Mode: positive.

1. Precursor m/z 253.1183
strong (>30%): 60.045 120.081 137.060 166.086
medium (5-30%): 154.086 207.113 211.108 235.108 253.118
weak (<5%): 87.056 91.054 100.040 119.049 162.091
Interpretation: Fragments with one fitting formula: 154.086 C8H12NO2+, 120.081 C8H10N+. Commonly read as 120.081 (phenylalanine immonium), though other structures fit. No confident formula. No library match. Eluted at 58 s.

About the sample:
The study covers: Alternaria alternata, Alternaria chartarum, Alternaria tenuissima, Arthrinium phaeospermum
Instrument: Q Exactive Plus
Preparation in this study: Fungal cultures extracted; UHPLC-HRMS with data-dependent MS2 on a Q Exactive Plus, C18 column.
Method: UHPLC-HRMS ddMS2 C18 Q Exactive Plus
Title: environmental fungi dataset 01
